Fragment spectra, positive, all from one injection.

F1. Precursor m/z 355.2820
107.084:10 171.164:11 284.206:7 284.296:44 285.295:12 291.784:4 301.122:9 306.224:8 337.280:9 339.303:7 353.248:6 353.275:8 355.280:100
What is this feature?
Best ion formula, uncertain: C21H39O4+. This scan alone may not settle the call. RT = 8.7 min

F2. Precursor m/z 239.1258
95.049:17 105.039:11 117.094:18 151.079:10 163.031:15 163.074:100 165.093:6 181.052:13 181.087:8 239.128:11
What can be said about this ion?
Ion C13H19O4+, likely [M+H]+ of C13H18O4; structure open. Class: Benzene and substituted derivatives. RT = 8.9 min.
Structure candidates for C13H18O4 [M+H]+, most likely first: 1-(2-hydroxypropoxy)propan-2-yl benzoate, CC(O)COCC(C)OC(=O)c1ccccc1 0.36; 1-(1-hydroxypropan-2-yloxy)propan-2-yl benzoate, CC(CO)OCC(C)OC(=O)c1ccccc1 0.07; other 0.57
Peak assignments: 95.049 C6H7O+; 163.074 C10H11O2+ (loss of C3H8O2); 165.093 C10H13O2+ (loss of C3H6O2); 181.087 C10H13O3+ (loss of C3H6O); 239.128 C13H19O4+ precursor

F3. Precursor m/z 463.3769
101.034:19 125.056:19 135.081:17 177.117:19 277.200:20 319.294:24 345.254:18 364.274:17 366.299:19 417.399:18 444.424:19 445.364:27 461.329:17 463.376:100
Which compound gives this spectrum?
Best ion formula, uncertain: C29H51O4+. This scan alone may not settle the call. Some main peaks are unassigned, so the spectrum may be mixed. RT = 8.5 min

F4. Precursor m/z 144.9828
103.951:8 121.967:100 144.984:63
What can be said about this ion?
Best ion formula, uncertain: C5H2N2NaS+. This scan alone may not settle the call. Some main peaks are unassigned, so the spectrum may be mixed. RT = 9.0 min

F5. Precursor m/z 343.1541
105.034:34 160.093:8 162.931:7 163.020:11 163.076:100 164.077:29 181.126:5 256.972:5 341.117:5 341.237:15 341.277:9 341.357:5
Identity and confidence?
Likely Di(propylene glycol) dibenzoate, CC(COCC(C)OC(=O)c1ccccc1)OC(=O)c1ccccc1 (C20H22O5, [M+H]+). This scan alone may not settle the call. RT = 8.7 min.
Structure candidates for C20H22O5 [M+H]+, most likely first: Di(propylene glycol) dibenzoate, CC(COCC(C)OC(=O)c1ccccc1)OC(=O)c1ccccc1 0.76; 2-(2-benzoyloxypropoxy)propyl benzoate, CC(COC(=O)c1ccccc1)OCC(C)OC(=O)c1ccccc1 0.04; other 0.20
Peak assignments: 105.034 C7H5O+ benzoyl; 163.076 C10H11O2+

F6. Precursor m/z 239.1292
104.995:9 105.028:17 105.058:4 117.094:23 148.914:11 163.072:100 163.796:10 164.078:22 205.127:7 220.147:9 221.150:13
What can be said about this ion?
Best ion formula, uncertain: C13H19O4+. This scan alone may not settle the call. Some main peaks are unassigned, so the spectrum may be mixed. RT = 9.0 min

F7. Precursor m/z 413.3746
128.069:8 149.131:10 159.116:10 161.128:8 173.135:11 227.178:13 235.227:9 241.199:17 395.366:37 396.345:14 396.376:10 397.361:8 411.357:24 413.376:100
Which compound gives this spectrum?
Ion formula C29H49O+; adduct and structure open. This scan alone may not settle the call. RT = 8.4 min

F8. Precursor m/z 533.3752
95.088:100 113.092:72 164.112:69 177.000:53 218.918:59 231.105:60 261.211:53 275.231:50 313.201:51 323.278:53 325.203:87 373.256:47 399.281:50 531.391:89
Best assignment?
Ion formula C30H54NaO6+; adduct and structure open. This ion alone may not settle the call. RT = 8.5 min

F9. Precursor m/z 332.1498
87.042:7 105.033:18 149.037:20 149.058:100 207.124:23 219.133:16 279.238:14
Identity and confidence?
Likely Diethylene glycol dibenzoate, O=C(OCCOCCOC(=O)c1ccccc1)c1ccccc1 (C18H18O5, [M+NH4]+). RT = 8.4 min.
Structure candidates for C18H18O5 [M+NH4]+, most likely first: Diethylene glycol dibenzoate, O=C(OCCOCCOC(=O)c1ccccc1)c1ccccc1 0.82; other 0.18
Peak assignments: 87.042 C4H7O2+; 105.033 C7H5O+ benzoyl; 149.058 C9H9O2+

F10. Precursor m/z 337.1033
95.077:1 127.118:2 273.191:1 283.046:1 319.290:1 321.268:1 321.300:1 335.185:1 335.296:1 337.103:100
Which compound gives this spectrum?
Best ion formula, uncertain: C18H18NaO5+. This ion alone may not settle the call. RT = 8.5 min

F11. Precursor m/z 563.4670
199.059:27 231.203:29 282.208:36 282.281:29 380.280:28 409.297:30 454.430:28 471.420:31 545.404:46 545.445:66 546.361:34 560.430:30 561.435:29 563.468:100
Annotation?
Best ion formula, uncertain: C35H63O5+. This ion alone may not settle the call. Some main peaks are unassigned, so the spectrum may be mixed. RT = 8.8 min

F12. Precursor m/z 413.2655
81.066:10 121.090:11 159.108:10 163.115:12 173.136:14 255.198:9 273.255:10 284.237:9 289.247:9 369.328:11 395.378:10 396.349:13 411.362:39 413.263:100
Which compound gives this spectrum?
Best ion formula, uncertain: C24H38NaO4+. This scan alone may not settle the call. RT = 8.4 min

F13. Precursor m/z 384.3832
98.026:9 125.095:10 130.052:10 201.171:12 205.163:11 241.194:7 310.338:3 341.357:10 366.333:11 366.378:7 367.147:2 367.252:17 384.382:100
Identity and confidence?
Best ion formula, uncertain: C24H50NO2+. RT = 8.9 min

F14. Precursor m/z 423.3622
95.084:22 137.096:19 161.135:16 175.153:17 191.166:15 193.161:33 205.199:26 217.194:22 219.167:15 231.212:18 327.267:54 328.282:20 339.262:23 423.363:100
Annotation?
Best ion formula, uncertain: C30H47O+. This scan alone may not settle the call. Some main peaks are unassigned, so the spectrum may be mixed. RT = 8.4 min

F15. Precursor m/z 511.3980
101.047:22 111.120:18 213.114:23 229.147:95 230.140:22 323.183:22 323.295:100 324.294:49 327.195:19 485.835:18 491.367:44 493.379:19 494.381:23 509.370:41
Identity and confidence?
Ion formula C30H55O6+; adduct and structure open. This scan alone may not settle the call. Some main peaks are unassigned, so the spectrum may be mixed. RT = 8.5 min

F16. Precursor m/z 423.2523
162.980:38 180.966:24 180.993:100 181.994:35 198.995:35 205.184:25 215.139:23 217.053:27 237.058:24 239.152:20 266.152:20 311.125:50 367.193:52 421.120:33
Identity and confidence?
Best ion formula, uncertain: C20H40O7P+. This scan alone may not settle the call. Some main peaks are unassigned, so the spectrum may be mixed. RT = 9.0 min

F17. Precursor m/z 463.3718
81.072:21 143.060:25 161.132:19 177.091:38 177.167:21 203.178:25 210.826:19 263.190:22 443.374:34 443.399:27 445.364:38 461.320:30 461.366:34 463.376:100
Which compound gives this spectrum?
Best ion formula, uncertain: C29H51O4+. This scan alone may not settle the call. Some main peaks are unassigned, so the spectrum may be mixed. RT = 8.5 min

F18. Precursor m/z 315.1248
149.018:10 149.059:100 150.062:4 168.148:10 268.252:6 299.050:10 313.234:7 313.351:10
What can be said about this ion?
Likely Diethylene glycol dibenzoate, O=C(OCCOCCOC(=O)c1ccccc1)c1ccccc1 (C18H18O5, [M+H]+). This scan alone may not settle the call. RT = 8.8 min.
Structure candidates for C18H18O5 [M+H]+, most likely first: Diethylene glycol dibenzoate, O=C(OCCOCCOC(=O)c1ccccc1)c1ccccc1 0.76; other 0.24
Peak assignments: 149.059 C9H9O2+

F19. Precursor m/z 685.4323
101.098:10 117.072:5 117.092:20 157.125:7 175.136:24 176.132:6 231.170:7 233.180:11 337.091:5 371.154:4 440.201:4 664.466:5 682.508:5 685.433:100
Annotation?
Ion formula C42H63NaO4P+; adduct and structure open. This ion alone may not settle the call. RT = 8.7 min

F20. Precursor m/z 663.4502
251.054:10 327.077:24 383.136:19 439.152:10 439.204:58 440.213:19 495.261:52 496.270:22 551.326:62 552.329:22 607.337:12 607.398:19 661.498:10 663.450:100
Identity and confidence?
Tentatively Tris(2,4-di-tert-butylphenyl)phosphate, CC(C)(C)c1ccc(OP(=O)(Oc2ccc(C(C)(C)C)cc2C(C)(C)C)Oc2ccc(C(C)(C)C)cc2C(C)(C)C)c(C(C)(C)C)c1 or a related isomer (C42H63O4P, [M+H]+). Class: Organic phosphoric acids and derivatives. RT = 8.7 min.
Structure candidates for C42H63O4P [M+H]+, most likely first: Tris(2,4-di-tert-butylphenyl)phosphate, CC(C)(C)c1ccc(OP(=O)(Oc2ccc(C(C)(C)C)cc2C(C)(C)C)Oc2ccc(C(C)(C)C)cc2C(C)(C)C)c(C(C)(C)C)c1 0.43; other 0.57
Peak assignments: 327.077 C18H16O4P+; 439.204 C26H32O4P+; 495.261 C30H40O4P+; 551.326 C34H48O4P+; 663.450 C42H64O4P+ precursor

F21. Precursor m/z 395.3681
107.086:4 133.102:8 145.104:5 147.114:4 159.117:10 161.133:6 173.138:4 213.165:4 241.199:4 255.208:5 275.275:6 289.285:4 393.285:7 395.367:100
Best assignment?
Best ion formula, uncertain: C29H47+. This scan alone may not settle the call. RT = 8.4 min

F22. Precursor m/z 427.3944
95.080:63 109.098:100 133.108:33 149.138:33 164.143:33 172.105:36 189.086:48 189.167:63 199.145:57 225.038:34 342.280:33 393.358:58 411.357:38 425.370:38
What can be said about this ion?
Best ion formula, uncertain: C30H51O+. This scan alone may not settle the call. Some main peaks are unassigned, so the spectrum may be mixed. RT = 8.7 min

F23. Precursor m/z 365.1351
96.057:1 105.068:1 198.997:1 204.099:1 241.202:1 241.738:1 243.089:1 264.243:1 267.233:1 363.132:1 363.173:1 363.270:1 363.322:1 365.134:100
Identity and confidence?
Best ion formula, uncertain: C20H22NaO5+. This ion alone may not settle the call. RT = 8.7 min

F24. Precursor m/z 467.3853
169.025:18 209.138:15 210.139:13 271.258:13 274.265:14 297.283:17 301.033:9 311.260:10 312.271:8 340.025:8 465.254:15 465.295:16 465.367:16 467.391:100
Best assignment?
Ion formula C30H52NaO2+; adduct and structure open. This ion alone may not settle the call. RT = 8.7 min

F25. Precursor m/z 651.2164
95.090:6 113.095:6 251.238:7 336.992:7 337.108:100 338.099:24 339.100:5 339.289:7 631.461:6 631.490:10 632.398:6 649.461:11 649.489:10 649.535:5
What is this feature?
Ion formula C36H36NaO10+; adduct and structure open. This scan alone may not settle the call. RT = 8.7 min.
Peak assignments: 113.095 C7H13O+

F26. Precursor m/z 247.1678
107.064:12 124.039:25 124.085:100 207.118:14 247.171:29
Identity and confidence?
Best ion formula, uncertain: C12H19N6+. This scan alone may not settle the call. Some main peaks are unassigned, so the spectrum may be mixed. RT = 8.5 min

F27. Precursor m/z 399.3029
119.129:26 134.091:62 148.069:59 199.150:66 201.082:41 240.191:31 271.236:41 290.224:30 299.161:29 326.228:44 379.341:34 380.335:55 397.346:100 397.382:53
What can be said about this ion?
Best ion formula, uncertain: C28H40Na+. This ion alone may not settle the call. RT = 8.8 min

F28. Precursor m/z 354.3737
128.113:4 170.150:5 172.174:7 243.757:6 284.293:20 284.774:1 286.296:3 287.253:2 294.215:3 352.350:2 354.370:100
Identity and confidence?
Best ion formula, uncertain: C23H48NO+. RT = 8.7 min

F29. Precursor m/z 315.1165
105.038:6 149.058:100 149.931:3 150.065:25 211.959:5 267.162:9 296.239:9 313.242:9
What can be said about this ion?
[M+Na]+ of C16H20O5; best candidate, uncertain: 2-[2-(2-prop-2-ynoxyethoxy)ethoxy]ethyl benzoate, C#CCOCCOCCOCCOC(=O)c1ccccc1. This scan alone may not settle the call. RT = 8.8 min.
Structure candidates for C16H20O5 [M+Na]+, most likely first: 2-[2-(2-prop-2-ynoxyethoxy)ethoxy]ethyl benzoate, C#CCOCCOCCOCCOC(=O)c1ccccc1 0.65; other 0.35
Peak assignments: 149.058 C7H10NaO2+

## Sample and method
Species: Homo sapiens
MS platform: maXis
Extract: 80% methanol
Method: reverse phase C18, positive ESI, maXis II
Treatment: decomposition of donor body outdoors
Clinical group: deceased
Material: skin swab
Project: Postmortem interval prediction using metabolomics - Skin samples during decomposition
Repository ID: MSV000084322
